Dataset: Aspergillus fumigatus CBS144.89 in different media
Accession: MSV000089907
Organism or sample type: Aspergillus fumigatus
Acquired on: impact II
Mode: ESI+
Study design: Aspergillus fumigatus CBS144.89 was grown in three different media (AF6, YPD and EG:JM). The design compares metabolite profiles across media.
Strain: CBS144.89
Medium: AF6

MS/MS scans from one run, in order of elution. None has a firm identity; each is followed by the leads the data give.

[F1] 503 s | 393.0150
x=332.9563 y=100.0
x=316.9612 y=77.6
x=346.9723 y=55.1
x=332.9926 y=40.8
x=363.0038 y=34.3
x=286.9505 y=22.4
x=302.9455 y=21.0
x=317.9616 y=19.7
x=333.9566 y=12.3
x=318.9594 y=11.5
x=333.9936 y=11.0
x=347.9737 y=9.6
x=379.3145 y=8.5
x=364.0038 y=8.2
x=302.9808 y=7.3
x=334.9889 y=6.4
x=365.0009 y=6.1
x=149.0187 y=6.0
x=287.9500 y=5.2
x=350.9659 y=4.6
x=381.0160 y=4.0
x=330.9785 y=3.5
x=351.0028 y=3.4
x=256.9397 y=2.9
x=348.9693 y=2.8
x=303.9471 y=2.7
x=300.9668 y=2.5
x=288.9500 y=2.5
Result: Reads as inorganic or metal-containing ion. (p = 0.65)

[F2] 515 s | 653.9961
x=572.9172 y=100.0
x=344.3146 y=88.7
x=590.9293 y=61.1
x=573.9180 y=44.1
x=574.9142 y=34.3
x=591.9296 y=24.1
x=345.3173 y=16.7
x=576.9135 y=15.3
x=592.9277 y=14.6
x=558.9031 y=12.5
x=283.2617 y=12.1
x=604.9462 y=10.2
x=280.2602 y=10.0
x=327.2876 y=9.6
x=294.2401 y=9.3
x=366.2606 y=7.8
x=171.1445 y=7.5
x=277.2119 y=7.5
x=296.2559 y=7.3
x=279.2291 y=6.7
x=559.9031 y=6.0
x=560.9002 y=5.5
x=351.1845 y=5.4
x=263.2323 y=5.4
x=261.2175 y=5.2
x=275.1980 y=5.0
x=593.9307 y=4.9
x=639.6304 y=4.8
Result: Reads as inorganic or metal-containing ion. (p = 0.80)

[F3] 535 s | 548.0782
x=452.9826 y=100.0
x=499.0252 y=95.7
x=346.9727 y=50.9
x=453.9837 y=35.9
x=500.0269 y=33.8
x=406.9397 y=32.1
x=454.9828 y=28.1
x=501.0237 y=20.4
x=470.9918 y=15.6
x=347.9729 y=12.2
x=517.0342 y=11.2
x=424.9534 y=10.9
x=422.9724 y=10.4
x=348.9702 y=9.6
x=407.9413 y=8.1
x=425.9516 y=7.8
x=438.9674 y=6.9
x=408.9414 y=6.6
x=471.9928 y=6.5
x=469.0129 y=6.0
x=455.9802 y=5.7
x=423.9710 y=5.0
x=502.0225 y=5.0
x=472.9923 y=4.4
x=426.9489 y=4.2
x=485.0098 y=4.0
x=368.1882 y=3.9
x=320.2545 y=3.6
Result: Reads as inorganic or metal-containing ion. (p = 0.80)

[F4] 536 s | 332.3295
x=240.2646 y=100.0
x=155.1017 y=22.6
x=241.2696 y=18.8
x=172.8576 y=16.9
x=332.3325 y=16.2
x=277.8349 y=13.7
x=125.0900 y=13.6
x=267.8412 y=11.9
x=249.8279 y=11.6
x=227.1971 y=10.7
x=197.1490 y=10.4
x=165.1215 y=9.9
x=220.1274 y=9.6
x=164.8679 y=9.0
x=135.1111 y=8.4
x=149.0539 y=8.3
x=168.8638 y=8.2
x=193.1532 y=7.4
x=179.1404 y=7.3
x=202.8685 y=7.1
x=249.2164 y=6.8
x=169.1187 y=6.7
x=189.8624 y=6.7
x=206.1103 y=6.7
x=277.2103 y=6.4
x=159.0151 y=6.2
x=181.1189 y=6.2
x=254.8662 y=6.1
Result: Best ion formula, uncertain: C23H42N+. Much of the strong signal is not assigned to this ion.

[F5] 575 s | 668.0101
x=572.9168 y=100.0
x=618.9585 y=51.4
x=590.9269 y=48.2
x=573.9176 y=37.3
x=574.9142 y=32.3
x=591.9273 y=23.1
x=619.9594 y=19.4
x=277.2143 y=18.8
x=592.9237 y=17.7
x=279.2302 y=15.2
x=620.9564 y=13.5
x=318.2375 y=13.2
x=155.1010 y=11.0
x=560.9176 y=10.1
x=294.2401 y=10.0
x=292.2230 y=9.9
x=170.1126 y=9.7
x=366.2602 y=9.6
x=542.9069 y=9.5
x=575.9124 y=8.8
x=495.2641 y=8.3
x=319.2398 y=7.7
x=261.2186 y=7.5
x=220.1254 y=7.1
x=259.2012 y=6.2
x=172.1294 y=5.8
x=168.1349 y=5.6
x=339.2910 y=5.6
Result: Reads as inorganic or metal-containing ion. (p = 0.80)

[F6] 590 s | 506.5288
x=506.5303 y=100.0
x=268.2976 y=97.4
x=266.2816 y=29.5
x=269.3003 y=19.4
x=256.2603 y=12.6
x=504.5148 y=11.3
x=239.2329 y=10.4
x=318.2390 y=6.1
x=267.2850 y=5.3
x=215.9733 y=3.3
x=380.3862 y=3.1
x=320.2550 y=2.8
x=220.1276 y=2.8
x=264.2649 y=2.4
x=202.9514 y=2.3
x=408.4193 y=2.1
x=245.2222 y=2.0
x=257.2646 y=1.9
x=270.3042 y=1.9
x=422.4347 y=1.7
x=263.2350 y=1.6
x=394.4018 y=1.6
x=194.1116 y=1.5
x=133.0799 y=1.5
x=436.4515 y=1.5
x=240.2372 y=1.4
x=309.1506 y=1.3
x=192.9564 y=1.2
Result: Best ion formula, uncertain: C34H68NO+.

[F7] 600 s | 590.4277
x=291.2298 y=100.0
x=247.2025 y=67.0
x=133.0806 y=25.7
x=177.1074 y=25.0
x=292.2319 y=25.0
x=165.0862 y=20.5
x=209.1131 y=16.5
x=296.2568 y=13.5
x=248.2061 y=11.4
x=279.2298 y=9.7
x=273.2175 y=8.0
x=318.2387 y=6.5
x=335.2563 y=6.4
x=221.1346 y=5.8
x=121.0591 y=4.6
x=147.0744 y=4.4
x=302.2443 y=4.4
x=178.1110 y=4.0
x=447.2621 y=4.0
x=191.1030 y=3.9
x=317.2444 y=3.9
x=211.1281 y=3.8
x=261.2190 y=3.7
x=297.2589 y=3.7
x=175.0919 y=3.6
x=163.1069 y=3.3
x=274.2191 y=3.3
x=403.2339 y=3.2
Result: Best ion formula, uncertain: C31H60NO9+. This spectrum alone may not be enough to confirm it. Much of the strong signal is not assigned to this ion.

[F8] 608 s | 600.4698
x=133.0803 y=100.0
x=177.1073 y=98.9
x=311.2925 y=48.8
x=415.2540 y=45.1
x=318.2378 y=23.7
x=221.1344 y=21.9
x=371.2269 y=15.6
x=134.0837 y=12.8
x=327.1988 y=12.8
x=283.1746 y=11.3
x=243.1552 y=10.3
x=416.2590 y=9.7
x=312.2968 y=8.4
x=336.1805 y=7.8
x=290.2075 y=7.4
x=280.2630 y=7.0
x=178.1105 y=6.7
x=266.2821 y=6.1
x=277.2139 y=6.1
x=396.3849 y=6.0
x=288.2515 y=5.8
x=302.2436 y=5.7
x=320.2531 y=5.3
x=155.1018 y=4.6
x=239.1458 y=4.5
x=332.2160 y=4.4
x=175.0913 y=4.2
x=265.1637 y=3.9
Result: Best ion formula, uncertain: C30H66NO10+. Much of the strong signal is not assigned to this ion.

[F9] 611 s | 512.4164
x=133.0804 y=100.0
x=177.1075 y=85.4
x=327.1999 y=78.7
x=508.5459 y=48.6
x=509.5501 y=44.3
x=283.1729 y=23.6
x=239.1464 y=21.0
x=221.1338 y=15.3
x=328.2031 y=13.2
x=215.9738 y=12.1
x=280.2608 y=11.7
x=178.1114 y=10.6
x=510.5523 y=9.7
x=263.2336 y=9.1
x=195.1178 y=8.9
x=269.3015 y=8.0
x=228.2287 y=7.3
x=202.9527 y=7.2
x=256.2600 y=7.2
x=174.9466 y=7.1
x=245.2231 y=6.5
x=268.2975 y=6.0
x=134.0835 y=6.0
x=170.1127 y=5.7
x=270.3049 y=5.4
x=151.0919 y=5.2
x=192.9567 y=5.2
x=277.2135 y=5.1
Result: Best ion formula, uncertain: C26H58NO8+. Much of the strong signal is not assigned to this ion.

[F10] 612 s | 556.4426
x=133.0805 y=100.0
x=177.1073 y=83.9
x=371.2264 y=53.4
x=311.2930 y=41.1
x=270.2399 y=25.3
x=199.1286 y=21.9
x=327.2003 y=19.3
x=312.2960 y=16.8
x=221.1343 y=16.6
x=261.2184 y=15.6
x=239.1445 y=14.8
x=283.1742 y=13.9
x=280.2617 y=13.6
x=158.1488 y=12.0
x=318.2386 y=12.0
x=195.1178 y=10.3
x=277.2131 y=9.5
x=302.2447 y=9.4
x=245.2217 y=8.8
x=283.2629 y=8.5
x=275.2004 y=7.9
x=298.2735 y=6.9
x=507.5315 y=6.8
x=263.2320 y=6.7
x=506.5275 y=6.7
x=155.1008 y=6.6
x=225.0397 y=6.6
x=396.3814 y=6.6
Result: Best ion formula, uncertain: C28H62NO9+. Much of the strong signal is not assigned to this ion.

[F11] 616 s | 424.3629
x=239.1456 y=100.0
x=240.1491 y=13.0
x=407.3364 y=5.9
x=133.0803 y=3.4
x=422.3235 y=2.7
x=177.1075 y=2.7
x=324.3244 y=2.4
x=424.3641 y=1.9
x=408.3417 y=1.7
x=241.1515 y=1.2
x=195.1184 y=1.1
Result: Ion formula C22H50NO6+; adduct and structure open. Much of the strong signal is not assigned to this ion.

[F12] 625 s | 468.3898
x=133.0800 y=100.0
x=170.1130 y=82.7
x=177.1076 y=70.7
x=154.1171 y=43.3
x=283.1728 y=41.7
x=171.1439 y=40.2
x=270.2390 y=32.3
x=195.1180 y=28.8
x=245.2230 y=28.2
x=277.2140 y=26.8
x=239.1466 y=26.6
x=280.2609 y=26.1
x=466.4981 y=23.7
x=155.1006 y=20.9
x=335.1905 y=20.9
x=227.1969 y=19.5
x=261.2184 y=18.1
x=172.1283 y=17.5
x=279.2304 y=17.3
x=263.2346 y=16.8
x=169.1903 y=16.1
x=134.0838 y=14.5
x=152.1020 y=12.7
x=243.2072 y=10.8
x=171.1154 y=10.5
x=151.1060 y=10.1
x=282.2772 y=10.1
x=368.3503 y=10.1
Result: Best ion formula, uncertain: C24H54NO7+. This scan alone may not settle the call. Much of the strong signal is not assigned to this ion.

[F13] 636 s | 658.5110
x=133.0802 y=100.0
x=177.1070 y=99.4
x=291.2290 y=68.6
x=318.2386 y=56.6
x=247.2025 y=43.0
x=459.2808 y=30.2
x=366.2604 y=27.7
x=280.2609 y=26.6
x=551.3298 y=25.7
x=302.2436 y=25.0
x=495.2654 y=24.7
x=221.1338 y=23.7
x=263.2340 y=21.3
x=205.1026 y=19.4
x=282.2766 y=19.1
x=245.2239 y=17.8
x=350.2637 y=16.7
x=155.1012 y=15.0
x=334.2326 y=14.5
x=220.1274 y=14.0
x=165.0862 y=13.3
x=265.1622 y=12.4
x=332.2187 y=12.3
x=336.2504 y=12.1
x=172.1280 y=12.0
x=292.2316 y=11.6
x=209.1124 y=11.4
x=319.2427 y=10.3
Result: Best ion formula, uncertain: C33H72NO11+. This spectrum alone may not be enough to confirm it. Much of the strong signal is not assigned to this ion.

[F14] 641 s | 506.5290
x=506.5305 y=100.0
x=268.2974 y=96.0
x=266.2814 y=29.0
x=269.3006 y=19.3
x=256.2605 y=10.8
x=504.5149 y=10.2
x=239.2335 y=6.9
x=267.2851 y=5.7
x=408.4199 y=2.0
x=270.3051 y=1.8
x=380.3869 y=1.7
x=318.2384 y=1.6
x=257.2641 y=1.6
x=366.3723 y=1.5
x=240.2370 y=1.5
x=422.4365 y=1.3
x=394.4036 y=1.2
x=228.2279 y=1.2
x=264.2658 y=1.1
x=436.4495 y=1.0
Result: Best ion formula, uncertain: C34H68NO+.

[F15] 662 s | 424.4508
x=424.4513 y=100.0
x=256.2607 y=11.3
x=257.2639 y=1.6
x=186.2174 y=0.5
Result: Ion formula C28H58NO+; adduct and structure open.
